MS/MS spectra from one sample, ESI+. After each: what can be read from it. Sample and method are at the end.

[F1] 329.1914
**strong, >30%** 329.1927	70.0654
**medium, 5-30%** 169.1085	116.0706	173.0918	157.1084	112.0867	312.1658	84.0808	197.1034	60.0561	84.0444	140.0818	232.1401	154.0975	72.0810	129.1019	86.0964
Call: Tentatively Arg-Gly-Pro, NC(N)=NCCCC(N)C(=O)NCC(=O)N1CCCC1C(=O)O or a related isomer (C13H24N6O4, [M+H]+). Likely class: Polypeptides. Elutes at 1.1 min.
Possible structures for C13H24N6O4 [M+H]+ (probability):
- Arg-Gly-Pro, NC(N)=NCCCC(N)C(=O)NCC(=O)N1CCCC1C(=O)O 0.63
- none of these 0.37
Fragment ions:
- m/z 70.0654 C4H8N+
- m/z 72.0810 C4H10N+
- m/z 84.0444 C4H6NO+
- m/z 84.0808 C5H10N+
- m/z 86.0964 C5H12N+
- m/z 112.0867 C5H10N3+
- m/z 116.0706 C5H10NO2+
- m/z 129.1019 C6H13N2O+
- m/z 140.0818 C6H10N3O+
- m/z 154.0975 C7H12N3O+
- m/z 157.1084 C6H13N4O+
- m/z 169.1085 C7H13N4O+
- m/z 173.0918 C7H13N2O3+
- m/z 197.1034 C8H13N4O2+
- m/z 232.1401 C8H18N5O3+ (loss of C5H7NO)
- m/z 312.1658 C13H22N5O4+ (loss of NH3)
- m/z 329.1927 precursor

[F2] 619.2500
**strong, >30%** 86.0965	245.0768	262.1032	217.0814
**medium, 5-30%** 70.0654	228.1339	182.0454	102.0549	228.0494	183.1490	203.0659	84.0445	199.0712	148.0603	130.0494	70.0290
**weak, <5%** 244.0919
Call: Low-mass fragments fit 130.0494 C5H8NO3+, 102.0549 C4H8NO2+, 86.0965 C5H12N+, 84.0445 C4H6NO+, 70.0654 C4H8N+, 70.0290 C3H4NO+. Commonly read as 86.0965 (leucine or isoleucine immonium), 70.0654 (proline immonium), though other structures fit. Elutes at 1.1 min.

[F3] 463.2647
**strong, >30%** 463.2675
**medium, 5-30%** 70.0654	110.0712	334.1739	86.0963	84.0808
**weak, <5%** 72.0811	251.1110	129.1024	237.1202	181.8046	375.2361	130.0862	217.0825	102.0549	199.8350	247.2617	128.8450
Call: Low-mass fragments fit 130.0862 C6H12NO2+, 129.1024 C6H13N2O+, 110.0712 C5H8N3+, 102.0549 C4H8NO2+, 86.0963 C5H12N+, 84.0808 C5H10N+, 72.0811 C4H10N+, 70.0654 C4H8N+. Commonly read as 110.0712 (histidine immonium), 86.0963 (leucine or isoleucine immonium), 84.0808 (lysine or pipecolate immonium), though other structures fit. Elutes at 1.1 min.

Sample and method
Sample origin: Escherichia coli
Mass spectrometer: Q Exactive
Preparation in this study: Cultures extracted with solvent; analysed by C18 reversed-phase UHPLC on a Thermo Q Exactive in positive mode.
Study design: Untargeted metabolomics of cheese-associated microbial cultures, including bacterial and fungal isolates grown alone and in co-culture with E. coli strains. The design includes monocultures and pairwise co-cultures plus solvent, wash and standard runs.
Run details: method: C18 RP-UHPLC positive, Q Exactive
Project: cheese cultures - Jan 2018
Keywords: cheese, bacteria, fungi, untargeted
